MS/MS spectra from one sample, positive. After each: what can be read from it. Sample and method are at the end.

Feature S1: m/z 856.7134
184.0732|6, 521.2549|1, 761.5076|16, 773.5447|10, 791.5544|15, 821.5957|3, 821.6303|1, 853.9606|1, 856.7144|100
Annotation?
Ion formula probably C50H99NO7P+. Retention time: 8.8 min.

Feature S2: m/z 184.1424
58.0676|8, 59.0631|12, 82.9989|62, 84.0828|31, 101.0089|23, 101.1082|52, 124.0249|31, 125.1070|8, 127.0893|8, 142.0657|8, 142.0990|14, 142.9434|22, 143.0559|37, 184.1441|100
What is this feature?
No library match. Formula: undetermined. Fragments with one fitting formula: 125.1070 C7H13N2+, 101.1082 C5H13N2+. Retention time: 17.9 min.

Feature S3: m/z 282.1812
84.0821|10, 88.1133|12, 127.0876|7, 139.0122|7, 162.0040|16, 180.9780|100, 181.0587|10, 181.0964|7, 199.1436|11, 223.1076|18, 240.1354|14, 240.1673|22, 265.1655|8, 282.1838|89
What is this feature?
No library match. Formula: undetermined. Neutral losses: C3H6 to 240.1354, C3H9N to 223.1076. Fragments with one fitting formula: 127.0876 C6H11N2O+. Retention time: 19.3 min.

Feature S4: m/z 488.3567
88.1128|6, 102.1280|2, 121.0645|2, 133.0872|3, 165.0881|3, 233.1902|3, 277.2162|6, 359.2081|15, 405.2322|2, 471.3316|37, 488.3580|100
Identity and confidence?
Tentatively CC(C)(C)CC(C)(C)c1ccc(OCCOCCOCCOCCOCCOCCO)cc1 or a related isomer (C26H46O7, [M+NH4]+). Class: Benzene and substituted derivatives. Retention time: 12.8 min.
Fragment ions: m/z 121.0645 C8H9O+; m/z 233.1902 C16H25O+; m/z 359.2081 C18H31O7+; m/z 471.3316 C26H47O7+ (NH3 lost); m/z 488.3580 C26H50NO7+ precursor
Chance of each structure for C26H46O7 [M+NH4]+: CC(C)(C)CC(C)(C)c1ccc(OCCOCCOCCOCCOCCOCCO)cc1: 0.45; none of these: 0.55

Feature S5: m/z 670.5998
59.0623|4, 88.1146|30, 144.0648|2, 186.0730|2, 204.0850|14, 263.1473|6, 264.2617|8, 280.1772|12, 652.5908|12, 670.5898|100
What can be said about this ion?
Ion formula probably C40H80NO6+. Retention time: 7.7 min.

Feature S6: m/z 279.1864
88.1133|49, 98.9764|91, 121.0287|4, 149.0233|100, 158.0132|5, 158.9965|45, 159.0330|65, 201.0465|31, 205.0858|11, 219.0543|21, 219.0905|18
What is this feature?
Probably not a sample metabolite as such: calcium adduct ion, CaC12H31O4+. Retention time: 17.1 min.

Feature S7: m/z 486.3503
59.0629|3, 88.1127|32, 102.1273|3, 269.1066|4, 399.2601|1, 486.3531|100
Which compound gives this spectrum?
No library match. Formula: undetermined. Fragments with one fitting formula: 102.1273 C6H16N+, 88.1127 C5H14N+. Retention time: 15.2 min.

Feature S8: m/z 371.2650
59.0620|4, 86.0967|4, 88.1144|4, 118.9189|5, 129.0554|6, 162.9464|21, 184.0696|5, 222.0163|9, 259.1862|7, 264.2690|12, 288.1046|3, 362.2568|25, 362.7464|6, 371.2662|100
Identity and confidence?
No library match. Formula: undetermined. Fragments with one fitting formula: 129.0554 C6H9O3+, 86.0967 C5H12N+. Retention time: 5.8 min.

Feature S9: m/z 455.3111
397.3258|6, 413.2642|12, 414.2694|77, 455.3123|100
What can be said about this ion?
Ion formula probably C27H44NaO4+. Another ion of the same compound would help confirm this. Retention time: 5.0 min.

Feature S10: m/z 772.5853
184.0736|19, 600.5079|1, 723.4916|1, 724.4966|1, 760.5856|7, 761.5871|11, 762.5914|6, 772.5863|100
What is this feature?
Ion formula probably C43H83NO8P+. Class: Glycerophospholipids. This scan alone may not settle the call. Retention time: 6.6 min.
Fragment ions: m/z 184.0736 C5H15NO4P+; m/z 772.5863 C43H83NO8P+ precursor

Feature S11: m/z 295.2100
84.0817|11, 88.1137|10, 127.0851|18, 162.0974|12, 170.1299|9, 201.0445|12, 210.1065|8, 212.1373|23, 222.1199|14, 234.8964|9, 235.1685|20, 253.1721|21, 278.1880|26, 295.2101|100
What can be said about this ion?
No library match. Formula: undetermined. Fragments with one fitting formula: 84.0817 C5H10N+. Often a marker: 84.0817 (lysine or pipecolate immonium); isomers are possible. Retention time: 5.5 min.

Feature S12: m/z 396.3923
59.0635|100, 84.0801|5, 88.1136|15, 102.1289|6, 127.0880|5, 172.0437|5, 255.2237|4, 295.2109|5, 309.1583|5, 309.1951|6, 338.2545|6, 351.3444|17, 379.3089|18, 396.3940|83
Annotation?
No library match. Formula: undetermined. Fragments with one fitting formula: 102.1289 C6H16N+, 84.0801 C5H10N+. Retention time: 4.5 min.

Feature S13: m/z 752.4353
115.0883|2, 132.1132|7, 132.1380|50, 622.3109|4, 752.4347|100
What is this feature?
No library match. Formula: undetermined. Fragments with one fitting formula: 132.1380 C7H18NO+, 132.1132 C5H14N3O+. Retention time: 4.7 min.

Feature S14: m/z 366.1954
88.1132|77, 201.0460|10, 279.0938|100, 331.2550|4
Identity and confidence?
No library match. Tentative formulas, best first: C25H24N3+ 0.20. Fragments with one fitting formula: 88.1132 C5H14N+. Retention time: 12.2 min.

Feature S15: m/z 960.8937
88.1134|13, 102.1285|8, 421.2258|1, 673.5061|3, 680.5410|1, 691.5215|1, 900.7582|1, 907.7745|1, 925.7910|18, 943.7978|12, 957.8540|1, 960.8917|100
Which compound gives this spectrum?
Ion formula probably C61H118NO6+. Retention time: 10.6 min.

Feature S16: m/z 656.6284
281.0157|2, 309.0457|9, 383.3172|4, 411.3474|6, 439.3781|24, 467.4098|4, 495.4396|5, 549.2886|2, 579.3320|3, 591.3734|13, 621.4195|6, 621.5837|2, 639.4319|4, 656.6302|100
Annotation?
Ion formula probably C42H83NNaO2+. Another ion of the same compound would help confirm this. Retention time: 9.0 min.

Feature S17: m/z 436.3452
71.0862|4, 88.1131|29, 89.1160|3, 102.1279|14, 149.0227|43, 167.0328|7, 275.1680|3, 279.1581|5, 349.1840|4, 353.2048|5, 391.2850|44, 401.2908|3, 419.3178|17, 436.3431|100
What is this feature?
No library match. Formula: undetermined. Fragments with one fitting formula: 102.1279 C6H16N+, 88.1131 C5H14N+, 71.0862 C5H11+. Retention time: 15.5 min.

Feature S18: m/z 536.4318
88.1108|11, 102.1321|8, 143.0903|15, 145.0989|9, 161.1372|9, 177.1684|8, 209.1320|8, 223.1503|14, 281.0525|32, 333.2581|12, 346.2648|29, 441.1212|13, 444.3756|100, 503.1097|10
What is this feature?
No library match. Formula: undetermined. Retention time: 9.9 min.

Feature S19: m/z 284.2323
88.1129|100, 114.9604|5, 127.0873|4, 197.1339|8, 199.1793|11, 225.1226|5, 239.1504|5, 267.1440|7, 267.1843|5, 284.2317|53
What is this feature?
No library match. Tentative formulas, best first: C15H30N3O2+ 0.09. Fragments with one fitting formula: 88.1129 C5H14N+. Retention time: 15.9 min.

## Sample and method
Organism or sample type: Homo sapiens
Material: plasma
Method: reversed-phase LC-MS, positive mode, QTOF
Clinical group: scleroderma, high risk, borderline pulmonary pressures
Treatment: peak exercise
Dataset: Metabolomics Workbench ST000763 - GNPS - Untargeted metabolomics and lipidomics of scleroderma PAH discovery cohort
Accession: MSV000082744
